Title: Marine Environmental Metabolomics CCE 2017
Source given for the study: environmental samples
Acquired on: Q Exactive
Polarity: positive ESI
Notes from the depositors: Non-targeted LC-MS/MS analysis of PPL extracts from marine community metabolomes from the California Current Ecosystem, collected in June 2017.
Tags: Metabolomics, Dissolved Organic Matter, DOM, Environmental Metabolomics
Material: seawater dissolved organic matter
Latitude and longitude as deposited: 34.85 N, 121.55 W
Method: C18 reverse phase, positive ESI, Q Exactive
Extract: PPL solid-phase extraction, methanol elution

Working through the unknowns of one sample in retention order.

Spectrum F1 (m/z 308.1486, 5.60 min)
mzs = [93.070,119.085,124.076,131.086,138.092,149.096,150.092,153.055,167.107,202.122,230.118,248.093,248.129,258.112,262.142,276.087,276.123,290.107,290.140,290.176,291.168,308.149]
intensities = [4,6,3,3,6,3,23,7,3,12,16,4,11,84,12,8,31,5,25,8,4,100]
ann = ["C7H9+","C9H11+","C7H10NO+","C10H11+","C8H12NO+","C10H13O+","C9H12NO+","C8H9O3+","C10H15O2+","C13H16NO+","C14H16NO2+ (C2H6O3 lost)","","","C15H16NO3+ (CH6O2 lost)","","","C15H18NO4+ (CH4O lost)","","","","","precursor"]
Call: Likely formula C16H21NO5 ([M+H]+, ion C16H22NO5+).

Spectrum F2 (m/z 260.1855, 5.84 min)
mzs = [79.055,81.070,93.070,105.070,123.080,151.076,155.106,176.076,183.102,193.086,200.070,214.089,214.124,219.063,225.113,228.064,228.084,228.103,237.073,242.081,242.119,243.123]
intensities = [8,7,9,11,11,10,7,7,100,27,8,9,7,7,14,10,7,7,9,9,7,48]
ann = ["C6H7+","C6H9+","C7H9+","C8H9+","C8H11O+","","C9H15O2+","","C10H15O3+ (C3H11NO lost)","","","","","","","","","","","","",""]
Call: Best ion formula, uncertain: C13H26NO4+.

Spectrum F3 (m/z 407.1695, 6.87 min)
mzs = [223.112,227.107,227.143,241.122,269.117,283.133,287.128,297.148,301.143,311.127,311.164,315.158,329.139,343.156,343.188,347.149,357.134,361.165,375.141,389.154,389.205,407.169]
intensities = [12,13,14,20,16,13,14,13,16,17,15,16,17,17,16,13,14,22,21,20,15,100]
ann = ["C16H15O+","C15H15O2+","C16H19O+","C16H17O2+","C17H17O3+","C18H19O3+","C17H19O4+","C19H21O3+","C18H21O4+","C19H19O4+ (C2H8O4 lost)","C20H23O3+ (CH4O5 lost)","C19H23O4+ (C2H4O4 lost)","C19H21O5+ (C2H6O3 lost)","","","C19H23O6+ (C2H4O2 lost)","C20H21O6+ (CH6O2 lost)","C20H25O6+ (CH2O2 lost)","","","","precursor"]
Call: Likely formula C21H26O8 ([M+H]+, ion C21H27O8+).
Structure candidates for C21H26O8 [M+H]+, most likely first: 6% Ailantinol A, COC(=O)C(C)C1CC(=O)OC2CC3C(C)=CC(=O)C(O)C3(C)C3C(=O)OCC213 | 4% COC(=O)CC1C(C)C(=O)OC2CC3C(C)=CC(=O)C(O)C3(C)C3C(=O)OCC213 | 90% none of these

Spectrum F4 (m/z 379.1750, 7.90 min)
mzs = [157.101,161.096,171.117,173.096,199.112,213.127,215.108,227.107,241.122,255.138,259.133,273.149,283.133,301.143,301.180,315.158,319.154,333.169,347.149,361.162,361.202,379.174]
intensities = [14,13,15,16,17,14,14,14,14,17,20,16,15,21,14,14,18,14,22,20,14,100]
ann = ["C12H13+","C11H13O+","C13H15+","C12H13O+","C14H15O+","C15H17O+","C14H15O2+","C15H15O2+","C16H17O2+","C17H19O2+","C16H19O3+","C17H21O3+","C18H19O3+ (C2H8O4 lost)","C18H21O4+ (C2H6O3 lost)","C19H25O3+ (CH2O4 lost)","","C18H23O5+ (C2H4O2 lost)","C19H25O5+ (CH2O2 lost)","C19H23O6+ (CH4O lost)","","","precursor"]
Call: Likely formula C20H26O7 ([M+H]+, ion C20H27O7+).

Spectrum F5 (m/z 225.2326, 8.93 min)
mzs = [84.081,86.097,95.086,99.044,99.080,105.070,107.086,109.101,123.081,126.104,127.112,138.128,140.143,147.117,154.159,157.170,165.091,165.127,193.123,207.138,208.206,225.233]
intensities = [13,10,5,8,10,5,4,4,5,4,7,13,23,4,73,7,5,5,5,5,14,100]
ann = ["C5H10N+","C5H12N+","C7H11+","","","C8H9+","C8H11+","C8H13+","","","","C9H16N+ (C5H13N lost)","C9H18N+ (C5H11N lost)","","C10H20N+ (C4H9N lost)","C9H21N2+ (C5H8 lost)","","","","","C14H26N+ (NH3 lost)","precursor"]
Call: Likely formula C14H28N2 ([M+H]+, ion C14H29N2+).

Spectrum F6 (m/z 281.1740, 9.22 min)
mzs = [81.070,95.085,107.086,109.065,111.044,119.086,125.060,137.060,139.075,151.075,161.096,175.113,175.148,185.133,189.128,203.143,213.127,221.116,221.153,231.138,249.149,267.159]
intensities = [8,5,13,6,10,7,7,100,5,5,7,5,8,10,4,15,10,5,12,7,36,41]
ann = ["C6H9+","C7H11+","C8H11+","C7H9O+","C6H7O2+","C9H11+","C7H9O2+","C8H9O2+","C8H11O2+","C9H11O2+","C11H13O+","C12H15O+","C13H19+","C14H17+ (C2H8O4 lost)","C13H17O+ (C3H8O3 lost)","C14H19O+ (C2H6O3 lost)","C15H17O+ (CH8O3 lost)","C13H17O3+ (C3H8O lost)","C14H21O2+ (C2H4O2 lost)","C15H19O2+ (CH6O2 lost)","C15H21O3+ (CH4O lost)","C15H23O4+ (CH2 lost)"]
Call: Likely formula C16H24O4 ([M+H]+, ion C16H25O4+).

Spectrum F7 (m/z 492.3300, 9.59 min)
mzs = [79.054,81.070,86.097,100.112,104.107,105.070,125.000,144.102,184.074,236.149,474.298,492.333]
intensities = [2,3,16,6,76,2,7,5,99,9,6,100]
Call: Small ions: 144.102 C7H14NO2+, 104.107 C5H14NO+, 100.112 C6H14N+, 86.097 C5H12N+. Often a marker: 104.107 (choline); isomers are possible. Candidate ion formulas, none certain: C26H47NNaO6+ (94% of fragment height).

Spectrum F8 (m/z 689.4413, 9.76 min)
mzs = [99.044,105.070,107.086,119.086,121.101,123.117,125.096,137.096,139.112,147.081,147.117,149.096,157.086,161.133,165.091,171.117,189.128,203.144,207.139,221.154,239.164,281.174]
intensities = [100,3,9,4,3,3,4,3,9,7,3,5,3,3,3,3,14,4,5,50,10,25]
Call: Candidate ion formulas, none certain: C43H61O7+ (100% of fragment height). If right, neutral C43H60O7, [M+H]+. Under C43H61O7+: fragment formulas: 281.174 C16H25O4+, 239.164 C14H23O3+, 221.154 C14H21O2+, 207.139 C13H19O2+, 189.128 C13H17O+, 149.096 C10H13O+, 147.081 C10H11O+, 139.112 C9H15O+, 125.096 C8H13O+, 119.086 C9H11+, 107.086 C8H11+, 99.044 C5H7O2+.
